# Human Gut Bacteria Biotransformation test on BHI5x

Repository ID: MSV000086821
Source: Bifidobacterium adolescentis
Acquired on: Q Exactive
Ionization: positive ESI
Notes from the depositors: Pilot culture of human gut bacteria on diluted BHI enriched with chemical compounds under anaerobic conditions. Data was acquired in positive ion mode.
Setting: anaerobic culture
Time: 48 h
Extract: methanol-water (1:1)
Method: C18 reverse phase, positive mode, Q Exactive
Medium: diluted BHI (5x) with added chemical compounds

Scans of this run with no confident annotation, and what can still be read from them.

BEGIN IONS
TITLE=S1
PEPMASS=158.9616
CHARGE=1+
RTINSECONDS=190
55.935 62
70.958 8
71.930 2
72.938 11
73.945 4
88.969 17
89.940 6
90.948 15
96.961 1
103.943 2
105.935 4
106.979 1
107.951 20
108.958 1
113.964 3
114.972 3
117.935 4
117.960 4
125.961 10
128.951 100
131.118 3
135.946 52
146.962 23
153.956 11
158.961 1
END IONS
Likely inorganic or metal-containing ion.

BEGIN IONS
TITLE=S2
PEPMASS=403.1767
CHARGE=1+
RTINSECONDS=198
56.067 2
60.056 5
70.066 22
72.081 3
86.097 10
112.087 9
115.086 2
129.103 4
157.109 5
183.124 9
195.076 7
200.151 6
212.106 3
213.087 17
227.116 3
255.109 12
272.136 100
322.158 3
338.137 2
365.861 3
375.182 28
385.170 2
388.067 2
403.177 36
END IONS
Tentative composition C15H27N6O5S+.
Ranked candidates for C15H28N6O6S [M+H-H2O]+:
Arg-Asp-Met, CSCCC(NC(=O)C(CC(=O)O)NC(=O)C(N)CCCN=C(N)N)C(=O)O (47%)
not listed (53%)

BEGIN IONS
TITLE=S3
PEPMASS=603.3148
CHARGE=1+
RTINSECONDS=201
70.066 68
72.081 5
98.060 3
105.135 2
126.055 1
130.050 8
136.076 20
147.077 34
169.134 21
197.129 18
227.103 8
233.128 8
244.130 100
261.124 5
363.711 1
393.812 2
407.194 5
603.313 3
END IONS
Likely CC(C)C(N)C(=O)N1CCCC1C(=O)NC(Cc1ccc(O)cc1)C(=O)N1CCCC1C(=O)NC(CCC(N)=O)C(=O)O or a close isomer (C29H42N6O8, [M+H]+). Class: Polypeptides.
Ranked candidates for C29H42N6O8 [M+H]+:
CC(C)C(N)C(=O)N1CCCC1C(=O)NC(Cc1ccc(O)cc1)C(=O)N1CCCC1C(=O)NC(CCC(N)=O)C(=O)O (79%)
not listed (21%)

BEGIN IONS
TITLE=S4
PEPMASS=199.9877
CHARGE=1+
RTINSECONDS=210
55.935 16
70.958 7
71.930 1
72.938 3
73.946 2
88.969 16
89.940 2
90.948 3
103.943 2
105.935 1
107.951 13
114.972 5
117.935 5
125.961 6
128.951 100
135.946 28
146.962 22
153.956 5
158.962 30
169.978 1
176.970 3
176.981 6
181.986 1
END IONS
Likely inorganic or metal-containing ion.

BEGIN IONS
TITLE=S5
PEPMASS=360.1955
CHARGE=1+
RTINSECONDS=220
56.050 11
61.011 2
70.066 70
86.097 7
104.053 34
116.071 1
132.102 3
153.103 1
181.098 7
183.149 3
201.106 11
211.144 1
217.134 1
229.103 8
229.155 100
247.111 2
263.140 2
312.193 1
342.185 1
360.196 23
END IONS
Ion C16H30N3O4S+, likely [M+H]+ of C16H29N3O4S; structure open. Class: Carboxylic acids and derivatives.
Ranked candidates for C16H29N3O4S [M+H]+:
Met-Pro-Leu, CSCCC(N)C(=O)N1CCCC1C(=O)NC(CC(C)C)C(=O)O (20%)
Met-Pro-Ile, CCC(C)C(NC(=O)C1CCCN1C(=O)C(N)CCSC)C(=O)O (17%)
not listed (63%)

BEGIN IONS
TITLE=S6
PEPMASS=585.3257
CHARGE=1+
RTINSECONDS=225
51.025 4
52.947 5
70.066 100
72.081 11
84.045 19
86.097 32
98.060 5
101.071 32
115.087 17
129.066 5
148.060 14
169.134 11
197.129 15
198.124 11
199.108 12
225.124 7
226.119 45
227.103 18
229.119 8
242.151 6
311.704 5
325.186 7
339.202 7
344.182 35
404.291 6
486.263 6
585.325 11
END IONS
[M+H]+ of C26H44N6O9; a weak lead is CC(C)CC(NC(=O)C(CCC(N)=O)NC(=O)C1CCCN1C(=O)C(N)C(C)C)C(=O)NC(CCC(=O)O)C(=O)O or something close to it. Class: Polypeptides.
Ranked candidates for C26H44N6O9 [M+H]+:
CC(C)CC(NC(=O)C(CCC(N)=O)NC(=O)C1CCCN1C(=O)C(N)C(C)C)C(=O)NC(CCC(=O)O)C(=O)O (13%)
not listed (87%)

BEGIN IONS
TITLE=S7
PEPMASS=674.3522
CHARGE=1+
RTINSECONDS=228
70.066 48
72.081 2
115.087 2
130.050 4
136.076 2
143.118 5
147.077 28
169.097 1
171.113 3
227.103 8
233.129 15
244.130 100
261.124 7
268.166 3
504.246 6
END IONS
[M+H]+ of C32H47N7O9; a weak lead is CC(N)C(=O)NC(C(=O)N1CCCC1C(=O)NC(Cc1ccc(O)cc1)C(=O)N1CCCC1C(=O)NC(CCC(N)=O)C(=O)O)C(C)C or something close to it. Class: Carboxylic acids and derivatives.
Ranked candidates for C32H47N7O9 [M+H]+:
CC(N)C(=O)NC(C(=O)N1CCCC1C(=O)NC(Cc1ccc(O)cc1)C(=O)N1CCCC1C(=O)NC(CCC(N)=O)C(=O)O)C(C)C (47%)
not listed (53%)

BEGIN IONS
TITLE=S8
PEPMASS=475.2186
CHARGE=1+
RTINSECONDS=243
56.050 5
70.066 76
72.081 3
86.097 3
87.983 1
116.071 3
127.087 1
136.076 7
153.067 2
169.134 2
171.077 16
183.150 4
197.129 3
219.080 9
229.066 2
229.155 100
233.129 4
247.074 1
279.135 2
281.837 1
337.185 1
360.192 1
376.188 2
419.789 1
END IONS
Small ions: 171.077 C7H11N2O3+, 136.076 C8H10NO+, 70.066 C4H8N+.

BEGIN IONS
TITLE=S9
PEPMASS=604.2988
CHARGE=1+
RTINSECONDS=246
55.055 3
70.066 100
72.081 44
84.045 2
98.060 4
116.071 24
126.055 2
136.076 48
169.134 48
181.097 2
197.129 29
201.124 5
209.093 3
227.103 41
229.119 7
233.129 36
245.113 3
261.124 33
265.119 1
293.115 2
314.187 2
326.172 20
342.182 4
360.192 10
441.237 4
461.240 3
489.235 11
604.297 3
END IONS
[M+H]+ of C29H41N5O9; a weak lead is beta-casochemotide-1, CC(C)C(NC(=O)C1CCCN1C(=O)C(N)Cc1ccc(O)cc1)C(=O)NC(CCC(=O)O)C(=O)N1CCCC1C(=O)O or something close to it.
Ranked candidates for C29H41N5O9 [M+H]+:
beta-casochemotide-1, CC(C)C(NC(=O)C1CCCN1C(=O)C(N)Cc1ccc(O)cc1)C(=O)NC(CCC(=O)O)C(=O)N1CCCC1C(=O)O (52%)
not listed (48%)

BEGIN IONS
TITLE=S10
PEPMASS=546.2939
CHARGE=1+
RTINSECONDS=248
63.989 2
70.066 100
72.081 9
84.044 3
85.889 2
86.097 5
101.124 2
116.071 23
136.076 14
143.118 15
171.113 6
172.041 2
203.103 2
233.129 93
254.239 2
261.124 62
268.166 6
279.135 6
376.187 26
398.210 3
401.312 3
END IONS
[M+H]+ of C27H39N5O7; a weak lead is CC(N)C(=O)NC(C(=O)N1CCCC1C(=O)NC(Cc1ccc(O)cc1)C(=O)N1CCCC1C(=O)O)C(C)C or something close to it. Class: Polypeptides.
Ranked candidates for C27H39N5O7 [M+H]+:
CC(N)C(=O)NC(C(=O)N1CCCC1C(=O)NC(Cc1ccc(O)cc1)C(=O)N1CCCC1C(=O)O)C(C)C (57%)
not listed (43%)

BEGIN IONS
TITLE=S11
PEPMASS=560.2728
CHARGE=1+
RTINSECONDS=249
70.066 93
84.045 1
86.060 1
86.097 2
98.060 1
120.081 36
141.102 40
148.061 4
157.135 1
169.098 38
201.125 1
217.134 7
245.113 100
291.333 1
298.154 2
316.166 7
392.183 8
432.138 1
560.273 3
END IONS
Likely CC(N)C(=O)N1CCCC1C(=O)NC(Cc1ccccc1)C(=O)N1CCCC1C(=O)NC(CCC(=O)O)C(=O)O or a close isomer (C27H37N5O8, [M+H]+). Class: Polypeptides.
Ranked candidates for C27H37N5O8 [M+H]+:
CC(N)C(=O)N1CCCC1C(=O)NC(Cc1ccccc1)C(=O)N1CCCC1C(=O)NC(CCC(=O)O)C(=O)O (77%)
not listed (23%)

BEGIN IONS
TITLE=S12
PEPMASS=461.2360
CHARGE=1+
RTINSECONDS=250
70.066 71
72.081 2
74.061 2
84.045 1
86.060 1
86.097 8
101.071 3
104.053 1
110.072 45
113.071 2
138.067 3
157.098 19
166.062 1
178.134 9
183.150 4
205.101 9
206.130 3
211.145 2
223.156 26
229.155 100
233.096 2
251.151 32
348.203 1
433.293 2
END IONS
Candidate ion formulas, none certain: C18H33N6O8+, score 0.25. Small ions: 157.098 C7H13N2O2+, 110.072 C5H8N3+, 86.097 C5H12N+, 70.066 C4H8N+.

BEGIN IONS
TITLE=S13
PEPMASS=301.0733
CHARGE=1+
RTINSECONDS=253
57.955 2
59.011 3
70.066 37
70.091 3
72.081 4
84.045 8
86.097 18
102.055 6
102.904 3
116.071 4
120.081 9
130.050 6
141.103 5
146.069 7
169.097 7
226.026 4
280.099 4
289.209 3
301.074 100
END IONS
Likely Sulfisomidine, Cc1cc(NS(=O)(=O)c2ccc(N)cc2)nc(C)n1 (C12H14N4O2S, [M+Na]+). Class: Benzene and substituted derivatives.
Ranked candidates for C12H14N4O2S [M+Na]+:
Sulfisomidine, Cc1cc(NS(=O)(=O)c2ccc(N)cc2)nc(C)n1 (82%)
not listed (18%)

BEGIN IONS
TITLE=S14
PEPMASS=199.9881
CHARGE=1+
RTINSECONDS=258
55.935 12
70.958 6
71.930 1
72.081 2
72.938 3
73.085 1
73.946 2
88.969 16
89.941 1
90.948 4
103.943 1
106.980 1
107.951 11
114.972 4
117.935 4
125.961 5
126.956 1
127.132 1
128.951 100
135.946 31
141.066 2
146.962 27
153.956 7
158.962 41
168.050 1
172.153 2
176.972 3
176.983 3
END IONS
Likely inorganic or metal-containing ion.

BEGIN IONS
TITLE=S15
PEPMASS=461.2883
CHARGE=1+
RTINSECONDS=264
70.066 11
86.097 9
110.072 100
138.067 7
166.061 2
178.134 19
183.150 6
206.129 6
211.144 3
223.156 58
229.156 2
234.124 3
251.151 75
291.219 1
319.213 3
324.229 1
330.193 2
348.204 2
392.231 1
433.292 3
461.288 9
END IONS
Candidate ion formulas, none certain: C23H37N6O4+, score 0.32. Small ions: 138.067 C6H8N3O+, 110.072 C5H8N3+, 86.097 C5H12N+, 70.066 C4H8N+.
